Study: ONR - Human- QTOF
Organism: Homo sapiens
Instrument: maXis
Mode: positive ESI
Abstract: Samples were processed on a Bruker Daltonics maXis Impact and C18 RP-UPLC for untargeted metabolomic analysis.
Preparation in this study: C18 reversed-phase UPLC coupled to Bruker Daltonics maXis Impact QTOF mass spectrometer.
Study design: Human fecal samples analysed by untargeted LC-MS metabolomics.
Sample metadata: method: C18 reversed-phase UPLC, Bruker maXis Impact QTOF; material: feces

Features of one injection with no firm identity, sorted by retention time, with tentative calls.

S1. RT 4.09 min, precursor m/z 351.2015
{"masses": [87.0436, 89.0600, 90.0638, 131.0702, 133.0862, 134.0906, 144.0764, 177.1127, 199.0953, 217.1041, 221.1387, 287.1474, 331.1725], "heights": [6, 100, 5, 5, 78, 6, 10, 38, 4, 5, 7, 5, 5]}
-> Fragments with one fitting formula: 89.0600 C4H9O2+, 87.0436 C4H7O2+. Commonly read as 89.0600 (polyethylene glycol unit), though other structures fit.

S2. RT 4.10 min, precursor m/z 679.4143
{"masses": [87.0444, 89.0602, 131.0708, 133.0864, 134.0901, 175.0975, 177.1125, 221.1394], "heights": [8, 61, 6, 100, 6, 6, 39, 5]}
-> Fragments: 133.0864 C6H13O3+, 89.0602 C4H9O2+. Tentatively HO-PEG15-OH, OCCOCCOCCOCCOCCOCCOCCOCCOCCOCCOCCOCCOCCOCCOCCO (C30H62O16, [M+H]+). Class: Organooxygen compounds. Confidence 0.69.
Candidates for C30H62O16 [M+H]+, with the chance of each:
HO-PEG15-OH, OCCOCCOCCOCCOCCOCCOCCOCCOCCOCCOCCOCCOCCOCCOCCO 69%
other 31%

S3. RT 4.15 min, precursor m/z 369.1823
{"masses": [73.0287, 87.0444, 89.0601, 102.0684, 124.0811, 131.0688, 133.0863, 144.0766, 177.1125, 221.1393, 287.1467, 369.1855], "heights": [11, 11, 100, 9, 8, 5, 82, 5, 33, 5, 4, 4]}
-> Fragments with one fitting formula: 89.0601 C4H9O2+, 87.0444 C4H7O2+, 73.0287 C3H5O2+. Commonly read as 89.0601 (polyethylene glycol unit), though other structures fit.

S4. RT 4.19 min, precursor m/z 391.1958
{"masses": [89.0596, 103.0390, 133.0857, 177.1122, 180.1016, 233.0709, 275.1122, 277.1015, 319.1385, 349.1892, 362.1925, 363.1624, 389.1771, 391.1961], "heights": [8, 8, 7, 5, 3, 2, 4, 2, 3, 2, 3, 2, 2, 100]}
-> Mass differences fit C2H4 to 363.1624. Fragments with one fitting formula: 89.0596 C4H9O2+. Commonly read as 89.0596 (polyethylene glycol unit), though other structures fit.

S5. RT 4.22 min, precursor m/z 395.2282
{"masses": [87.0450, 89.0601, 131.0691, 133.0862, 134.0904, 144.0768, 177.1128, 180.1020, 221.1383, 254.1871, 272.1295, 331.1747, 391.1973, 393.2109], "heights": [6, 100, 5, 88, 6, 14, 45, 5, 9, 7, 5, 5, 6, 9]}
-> Probably not a sample metabolite as such: magnesium adduct ion, MgC18H33N3O5+. Confidence 0.52.

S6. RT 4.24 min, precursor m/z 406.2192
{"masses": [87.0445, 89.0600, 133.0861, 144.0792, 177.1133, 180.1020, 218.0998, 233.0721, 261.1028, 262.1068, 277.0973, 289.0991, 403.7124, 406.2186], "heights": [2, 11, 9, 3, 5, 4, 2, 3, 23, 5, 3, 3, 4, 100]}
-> Fragments with one fitting formula: 89.0600 C4H9O2+, 87.0445 C4H7O2+. Commonly read as 89.0600 (polyethylene glycol unit), though other structures fit.

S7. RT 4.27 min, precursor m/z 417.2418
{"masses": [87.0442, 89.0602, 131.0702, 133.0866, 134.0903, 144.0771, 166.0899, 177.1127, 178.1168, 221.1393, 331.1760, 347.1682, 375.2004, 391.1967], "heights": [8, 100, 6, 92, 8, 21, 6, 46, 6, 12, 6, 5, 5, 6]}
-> Fragments with one fitting formula: 89.0602 C4H9O2+, 87.0442 C4H7O2+. Commonly read as 89.0602 (polyethylene glycol unit), though other structures fit.

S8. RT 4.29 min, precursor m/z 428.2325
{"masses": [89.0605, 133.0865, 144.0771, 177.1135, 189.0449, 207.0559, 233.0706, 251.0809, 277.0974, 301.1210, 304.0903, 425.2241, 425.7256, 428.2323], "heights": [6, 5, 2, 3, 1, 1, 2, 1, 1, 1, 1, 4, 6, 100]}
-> Fragments with one fitting formula: 89.0605 C4H9O2+. Commonly read as 89.0605 (polyethylene glycol unit), though other structures fit.

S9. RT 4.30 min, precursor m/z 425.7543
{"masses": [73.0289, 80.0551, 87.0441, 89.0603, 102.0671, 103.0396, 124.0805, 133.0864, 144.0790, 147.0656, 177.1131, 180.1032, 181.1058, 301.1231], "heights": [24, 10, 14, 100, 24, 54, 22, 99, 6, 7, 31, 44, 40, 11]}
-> Fragments with one fitting formula: 89.0603 C4H9O2+, 87.0441 C4H7O2+, 73.0289 C3H5O2+. Commonly read as 89.0603 (polyethylene glycol unit), though other structures fit.

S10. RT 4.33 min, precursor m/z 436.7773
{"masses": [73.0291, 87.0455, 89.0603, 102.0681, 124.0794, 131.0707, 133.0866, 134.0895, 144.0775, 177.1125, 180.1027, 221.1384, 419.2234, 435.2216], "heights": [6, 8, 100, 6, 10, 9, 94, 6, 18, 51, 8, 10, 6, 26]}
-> Fragments with one fitting formula: 89.0603 C4H9O2+, 87.0455 C4H7O2+, 73.0291 C3H5O2+. Commonly read as 89.0603 (polyethylene glycol unit), though other structures fit.

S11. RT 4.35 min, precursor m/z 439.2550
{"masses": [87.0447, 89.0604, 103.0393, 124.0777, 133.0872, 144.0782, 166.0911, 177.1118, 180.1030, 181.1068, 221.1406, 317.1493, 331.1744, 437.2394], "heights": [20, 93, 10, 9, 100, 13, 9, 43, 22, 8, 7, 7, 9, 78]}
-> Fragments with one fitting formula: 124.0777 C7H10NO+, 89.0604 C4H9O2+, 87.0447 C4H7O2+. Commonly read as 89.0604 (polyethylene glycol unit), though other structures fit.

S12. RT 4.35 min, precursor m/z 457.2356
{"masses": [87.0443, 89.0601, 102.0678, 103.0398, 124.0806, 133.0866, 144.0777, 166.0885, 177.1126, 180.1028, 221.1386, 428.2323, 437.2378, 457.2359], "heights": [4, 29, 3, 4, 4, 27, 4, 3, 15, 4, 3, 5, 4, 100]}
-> Fragments with one fitting formula: 89.0601 C4H9O2+, 87.0443 C4H7O2+. Commonly read as 89.0601 (polyethylene glycol unit), though other structures fit.

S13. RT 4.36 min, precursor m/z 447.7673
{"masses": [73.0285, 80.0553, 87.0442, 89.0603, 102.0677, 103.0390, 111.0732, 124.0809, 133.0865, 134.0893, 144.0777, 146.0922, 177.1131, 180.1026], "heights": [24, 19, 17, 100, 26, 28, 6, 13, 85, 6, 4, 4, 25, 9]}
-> Fragments with one fitting formula: 89.0603 C4H9O2+, 87.0442 C4H7O2+, 73.0285 C3H5O2+. Commonly read as 89.0603 (polyethylene glycol unit), though other structures fit.

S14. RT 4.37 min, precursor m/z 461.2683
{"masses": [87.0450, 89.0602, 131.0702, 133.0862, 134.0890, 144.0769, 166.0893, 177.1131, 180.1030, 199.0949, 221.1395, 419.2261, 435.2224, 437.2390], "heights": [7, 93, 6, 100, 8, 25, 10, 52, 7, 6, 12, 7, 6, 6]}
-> Fragments with one fitting formula: 89.0602 C4H9O2+, 87.0450 C4H7O2+. Commonly read as 89.0602 (polyethylene glycol unit), though other structures fit.

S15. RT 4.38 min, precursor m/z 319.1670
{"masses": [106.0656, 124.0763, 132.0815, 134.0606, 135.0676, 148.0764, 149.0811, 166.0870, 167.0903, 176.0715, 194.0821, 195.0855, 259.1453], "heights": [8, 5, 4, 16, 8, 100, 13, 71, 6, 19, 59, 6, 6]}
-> Fragments: 194.0821 C10H12NO3+, 176.0715 C10H10NO2+, 166.0870 C9H12NO2+, 148.0764 C9H10NO+, 134.0606 C8H8NO+, 106.0656 C7H8N+. C17H23N2O4+; most likely C17H22N2O4 as [M+H]+. No structure assigned. Confidence 0.88.
